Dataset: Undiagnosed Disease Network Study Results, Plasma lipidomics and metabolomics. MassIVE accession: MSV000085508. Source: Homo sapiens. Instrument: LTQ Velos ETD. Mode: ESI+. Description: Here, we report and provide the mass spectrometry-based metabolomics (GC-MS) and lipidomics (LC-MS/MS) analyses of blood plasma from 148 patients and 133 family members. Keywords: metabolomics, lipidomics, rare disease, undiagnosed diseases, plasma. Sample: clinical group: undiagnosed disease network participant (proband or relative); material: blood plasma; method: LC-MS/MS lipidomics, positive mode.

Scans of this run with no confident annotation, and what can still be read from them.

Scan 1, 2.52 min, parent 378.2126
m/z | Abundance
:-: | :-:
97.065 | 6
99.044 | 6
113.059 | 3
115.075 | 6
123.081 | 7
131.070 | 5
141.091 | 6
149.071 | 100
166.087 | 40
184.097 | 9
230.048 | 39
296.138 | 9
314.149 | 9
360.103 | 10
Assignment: Ion formula probably C17H32NO8+. This ion alone may not settle the call. Much of the strong signal is not assigned to this ion.

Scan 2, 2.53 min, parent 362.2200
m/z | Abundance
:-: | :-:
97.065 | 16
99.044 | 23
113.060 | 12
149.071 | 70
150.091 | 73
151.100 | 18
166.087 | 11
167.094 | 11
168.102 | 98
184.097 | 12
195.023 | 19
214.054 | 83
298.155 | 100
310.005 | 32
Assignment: Fragments with one fitting formula: 150.091 C9H12NO+, 113.060 C6H9O2+. Formula: undetermined. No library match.

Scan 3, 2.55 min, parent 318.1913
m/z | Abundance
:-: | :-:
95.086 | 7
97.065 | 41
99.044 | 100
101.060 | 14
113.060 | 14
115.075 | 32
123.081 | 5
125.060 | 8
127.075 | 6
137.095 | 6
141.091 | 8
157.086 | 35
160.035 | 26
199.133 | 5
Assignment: Likely formula C15H24O6 ([M+NH4]+, ion C15H28NO6+).
Peak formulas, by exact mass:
- 95.086 C7H11+
- 97.065 C6H9O+
- 99.044 C5H7O2+
- 101.060 C5H9O2+
- 113.060 C6H9O2+
- 115.075 C6H11O2+
- 123.081 C8H11O+
- 125.060 C7H9O2+
- 127.075 C7H11O2+
- 137.095 C9H13O+
- 141.091 C8H13O2+
- 157.086 C8H13O3+
- 199.133 C11H19O3+
Possible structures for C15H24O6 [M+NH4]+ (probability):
- CC=COC1C(C2COC(C)(C)O2)OC2OC(C)(C)OC21, p=11%
- not listed, p=89%

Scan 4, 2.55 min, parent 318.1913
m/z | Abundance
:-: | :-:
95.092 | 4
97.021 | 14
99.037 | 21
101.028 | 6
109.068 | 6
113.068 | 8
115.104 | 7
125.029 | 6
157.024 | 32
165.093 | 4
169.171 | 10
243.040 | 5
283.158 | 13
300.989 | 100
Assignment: The ion is C15H28NO6+. This scan alone may not settle the call. Much of the strong signal is not assigned to this ion.

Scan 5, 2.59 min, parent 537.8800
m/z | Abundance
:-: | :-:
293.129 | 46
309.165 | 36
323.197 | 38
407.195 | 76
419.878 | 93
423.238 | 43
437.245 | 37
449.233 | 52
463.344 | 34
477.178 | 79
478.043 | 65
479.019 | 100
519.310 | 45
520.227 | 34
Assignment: Likely inorganic or metal-containing ion. This scan alone may not settle the call.

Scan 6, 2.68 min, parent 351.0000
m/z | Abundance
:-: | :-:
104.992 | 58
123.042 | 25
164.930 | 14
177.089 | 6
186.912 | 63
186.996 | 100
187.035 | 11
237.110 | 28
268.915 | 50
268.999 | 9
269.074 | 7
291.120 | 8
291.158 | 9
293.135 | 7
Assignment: Probably not a sample metabolite as such: salt cluster ion, C8H12O8Na5+. This scan alone may not settle the call.

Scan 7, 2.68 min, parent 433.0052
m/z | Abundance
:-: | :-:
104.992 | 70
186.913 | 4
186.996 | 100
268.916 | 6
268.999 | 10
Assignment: Probably not a sample metabolite as such: salt cluster ion, C10H15O10Na6+.

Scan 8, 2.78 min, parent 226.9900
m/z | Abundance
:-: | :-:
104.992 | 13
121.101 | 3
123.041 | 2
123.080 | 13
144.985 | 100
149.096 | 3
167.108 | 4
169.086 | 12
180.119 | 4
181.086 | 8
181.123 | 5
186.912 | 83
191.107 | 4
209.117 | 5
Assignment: Likely inorganic or metal-containing ion.

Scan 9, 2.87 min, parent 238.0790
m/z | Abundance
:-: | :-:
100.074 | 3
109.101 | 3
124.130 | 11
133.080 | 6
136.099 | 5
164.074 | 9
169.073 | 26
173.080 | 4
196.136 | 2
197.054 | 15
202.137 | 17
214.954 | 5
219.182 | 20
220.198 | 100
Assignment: Ion formula probably C11H10F2N3O+. This scan alone may not settle the call.

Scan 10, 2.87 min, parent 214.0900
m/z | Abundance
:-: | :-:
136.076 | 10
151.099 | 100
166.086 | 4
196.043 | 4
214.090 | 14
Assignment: Likely formula C10H15NO2S ([M+H]+, ion C10H16NO2S+). This scan alone may not settle the call.
Peak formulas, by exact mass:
- 136.076 C8H10NO+
- 151.099 C9H13NO+•
- 214.090 C10H16NO2S+ precursor
Possible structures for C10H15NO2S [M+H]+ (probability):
- 4-methoxy-3,5-dimethyl-2-(methylsulfinylmethyl)pyridine, COc1c(C)cnc(CS(C)=O)c1C, p=12%
- not listed, p=88%

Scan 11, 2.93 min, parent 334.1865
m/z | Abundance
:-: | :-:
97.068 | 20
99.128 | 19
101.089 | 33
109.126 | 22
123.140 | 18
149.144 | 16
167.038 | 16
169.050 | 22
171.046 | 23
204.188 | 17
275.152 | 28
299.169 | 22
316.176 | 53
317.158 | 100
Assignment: Losses from the precursor: H2O to 316.176. Formula: undetermined. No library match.

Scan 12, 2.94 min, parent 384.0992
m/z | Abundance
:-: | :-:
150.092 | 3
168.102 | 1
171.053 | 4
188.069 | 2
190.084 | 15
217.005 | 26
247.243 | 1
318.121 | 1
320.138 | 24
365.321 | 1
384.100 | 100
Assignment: [M+Na]+ of C17H19N3O4S, probably Omeprazole sulfone, COc1ccc2nc(S(=O)(=O)Cc3ncc(C)c(OC)c3C)[nH]c2c1.
Peak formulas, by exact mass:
- 150.092 C9H12NO+
- 171.053 C8H8N2NaO+
- 188.069 C9H11NNaO2+
- 190.084 C9H13NNaO2+
- 217.005 C8H6N2NaO2S+
- 320.138 C17H19N3NaO2+
- 384.100 C17H19N3NaO4S+ precursor
Possible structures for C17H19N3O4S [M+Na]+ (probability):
- Omeprazole sulfone, COc1ccc2nc(S(=O)(=O)Cc3ncc(C)c(OC)c3C)[nH]c2c1, p=88%
- 5-hydroxyomeprazole, COc1ccc2nc([S+]([O-])Cc3ncc(CO)c(OC)c3C)[nH]c2c1, p=5%
- not listed, p=7%

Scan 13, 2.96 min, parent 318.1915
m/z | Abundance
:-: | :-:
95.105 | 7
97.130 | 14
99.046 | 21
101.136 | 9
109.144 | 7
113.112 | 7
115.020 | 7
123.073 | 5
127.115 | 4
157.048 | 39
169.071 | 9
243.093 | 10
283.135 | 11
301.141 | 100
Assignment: The ion is C15H28NO6+. This scan alone may not settle the call. Much of the strong signal is not assigned to this ion.

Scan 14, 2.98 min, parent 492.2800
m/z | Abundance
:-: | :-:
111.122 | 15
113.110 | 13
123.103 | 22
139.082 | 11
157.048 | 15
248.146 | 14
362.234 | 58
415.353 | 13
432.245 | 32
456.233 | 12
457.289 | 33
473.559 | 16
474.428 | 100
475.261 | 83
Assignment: The ion is C23H42NO10+. This scan alone may not settle the call.

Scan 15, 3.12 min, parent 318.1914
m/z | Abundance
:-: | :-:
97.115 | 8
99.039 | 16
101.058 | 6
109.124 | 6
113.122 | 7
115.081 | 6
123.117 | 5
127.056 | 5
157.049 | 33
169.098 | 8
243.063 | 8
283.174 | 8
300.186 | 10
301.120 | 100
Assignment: The ion is C15H28NO6+. This scan alone may not settle the call. Much of the strong signal is not assigned to this ion.

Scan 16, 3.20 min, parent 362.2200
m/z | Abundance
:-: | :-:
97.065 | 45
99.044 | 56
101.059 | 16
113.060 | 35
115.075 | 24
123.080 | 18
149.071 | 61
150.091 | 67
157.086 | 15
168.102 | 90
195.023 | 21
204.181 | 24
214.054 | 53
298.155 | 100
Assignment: Fragments with one fitting formula: 157.086 C8H13O3+, 150.091 C9H12NO+, 123.080 C8H11O+, 115.075 C6H11O2+, 113.060 C6H9O2+. Formula: undetermined. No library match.

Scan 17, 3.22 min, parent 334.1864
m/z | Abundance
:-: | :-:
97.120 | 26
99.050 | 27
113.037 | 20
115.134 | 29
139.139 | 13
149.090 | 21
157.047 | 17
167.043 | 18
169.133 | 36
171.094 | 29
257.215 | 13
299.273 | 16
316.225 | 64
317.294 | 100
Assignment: Ion formula probably C15H28NO7+. This scan alone may not settle the call. Much of the strong signal is not assigned to this ion.

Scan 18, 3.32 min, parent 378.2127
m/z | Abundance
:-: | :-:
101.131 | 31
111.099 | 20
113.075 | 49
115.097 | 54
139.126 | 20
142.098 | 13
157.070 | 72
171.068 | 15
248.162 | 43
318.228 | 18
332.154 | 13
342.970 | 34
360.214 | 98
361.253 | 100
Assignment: Ion formula probably C17H32NO8+. This scan alone may not settle the call.

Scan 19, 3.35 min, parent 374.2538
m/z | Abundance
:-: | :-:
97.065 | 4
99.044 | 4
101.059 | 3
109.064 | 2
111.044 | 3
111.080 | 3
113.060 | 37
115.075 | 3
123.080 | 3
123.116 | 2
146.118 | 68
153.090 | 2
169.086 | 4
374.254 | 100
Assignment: Formula candidates: C19H36NO6+ 0.79. Assuming C19H36NO6+: main product ions: 169.086 C9H13O3+, 146.118 C7H16NO2+, 115.075 C6H11O2+, 113.060 C6H9O2+, 111.080 C7H11O+, 101.059 C5H9O2+, 99.044 C5H7O2+, 97.065 C6H9O+. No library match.

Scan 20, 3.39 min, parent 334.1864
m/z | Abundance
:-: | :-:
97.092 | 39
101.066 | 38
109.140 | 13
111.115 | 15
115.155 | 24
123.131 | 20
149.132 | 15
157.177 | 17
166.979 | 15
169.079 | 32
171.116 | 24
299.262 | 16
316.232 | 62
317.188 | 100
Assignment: The ion is C15H28NO7+. This scan alone may not settle the call. Much of the strong signal is not assigned to this ion.

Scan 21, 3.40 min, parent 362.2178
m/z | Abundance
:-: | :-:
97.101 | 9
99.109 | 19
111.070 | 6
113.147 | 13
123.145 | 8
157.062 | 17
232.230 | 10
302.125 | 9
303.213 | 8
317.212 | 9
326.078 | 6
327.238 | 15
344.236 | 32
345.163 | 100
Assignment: Ion formula probably C17H32NO7+. This scan alone may not settle the call.

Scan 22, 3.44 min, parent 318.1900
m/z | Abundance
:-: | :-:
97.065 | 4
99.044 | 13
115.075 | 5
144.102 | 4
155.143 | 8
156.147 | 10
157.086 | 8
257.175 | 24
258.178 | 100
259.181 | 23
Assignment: The ion is C15H28NO6+. This scan alone may not settle the call.

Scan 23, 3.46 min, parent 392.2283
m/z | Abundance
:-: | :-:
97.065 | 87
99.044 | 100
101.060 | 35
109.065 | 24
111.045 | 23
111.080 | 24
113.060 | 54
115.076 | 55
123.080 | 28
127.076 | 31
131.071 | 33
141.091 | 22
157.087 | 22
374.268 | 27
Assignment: Ion formula probably C18H34NO8+.
Peak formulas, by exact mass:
- 97.065 C6H9O+
- 99.044 C5H7O2+
- 101.060 C5H9O2+
- 109.065 C7H9O+
- 111.045 C6H7O2+
- 111.080 C7H11O+
- 113.060 C6H9O2+
- 115.076 C6H11O2+
- 123.080 C8H11O+
- 127.076 C7H11O2+
- 131.071 C6H11O3+
- 141.091 C8H13O2+

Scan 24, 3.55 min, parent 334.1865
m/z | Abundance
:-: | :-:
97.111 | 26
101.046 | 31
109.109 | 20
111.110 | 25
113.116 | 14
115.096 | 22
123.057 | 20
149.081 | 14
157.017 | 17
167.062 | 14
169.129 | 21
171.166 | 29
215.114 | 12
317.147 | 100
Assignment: Ion formula probably C15H28NO7+. This scan alone may not settle the call.

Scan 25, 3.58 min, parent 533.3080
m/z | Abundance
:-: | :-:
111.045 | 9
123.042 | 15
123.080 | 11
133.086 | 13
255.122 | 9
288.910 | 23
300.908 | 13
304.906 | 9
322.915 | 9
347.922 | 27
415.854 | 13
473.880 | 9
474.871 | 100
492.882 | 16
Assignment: Fragments with one fitting formula: 133.086 C6H13O3+. Formula: undetermined. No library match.

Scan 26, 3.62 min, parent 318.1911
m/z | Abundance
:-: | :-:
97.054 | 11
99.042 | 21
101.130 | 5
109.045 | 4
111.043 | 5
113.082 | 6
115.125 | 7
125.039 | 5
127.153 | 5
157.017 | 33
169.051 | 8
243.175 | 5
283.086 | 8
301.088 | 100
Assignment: The ion is C15H28NO6+. This scan alone may not settle the call. Much of the strong signal is not assigned to this ion.

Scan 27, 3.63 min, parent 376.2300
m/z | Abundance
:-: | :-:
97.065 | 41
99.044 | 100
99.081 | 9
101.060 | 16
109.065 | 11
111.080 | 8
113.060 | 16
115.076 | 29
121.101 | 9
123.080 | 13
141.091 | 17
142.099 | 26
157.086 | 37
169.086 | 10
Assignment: Formula candidates: C16H35NNaO7+ 0.80. Top candidate: [M+Na]+ of C16H35NO7. Assuming C16H35NNaO7+: assigned ions: 169.086 C9H13O3+, 157.086 C8H13O3+, 141.091 C8H13O2+, 123.080 C8H11O+, 121.101 C9H13+, 115.076 C6H11O2+, 113.060 C6H9O2+, 111.080 C7H11O+, 109.065 C7H9O+, 101.060 C5H9O2+, 99.081 C6H11O+, 99.044 C5H7O2+, 97.065 C6H9O+. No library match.

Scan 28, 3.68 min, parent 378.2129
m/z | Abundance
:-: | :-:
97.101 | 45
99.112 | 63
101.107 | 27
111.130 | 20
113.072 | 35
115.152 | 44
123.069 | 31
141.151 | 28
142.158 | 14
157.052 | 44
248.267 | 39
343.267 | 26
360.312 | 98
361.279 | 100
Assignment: Fragments with one fitting formula: 142.158 C9H20N+, 101.107 C5H13N2+, 97.101 C7H13+. Formula: undetermined. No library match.

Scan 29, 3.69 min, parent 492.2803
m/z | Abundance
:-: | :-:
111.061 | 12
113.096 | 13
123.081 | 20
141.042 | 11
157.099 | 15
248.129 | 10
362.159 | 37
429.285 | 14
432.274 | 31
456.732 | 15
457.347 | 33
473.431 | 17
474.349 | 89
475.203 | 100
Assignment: Ion formula probably C23H42NO10+. This scan alone may not settle the call.
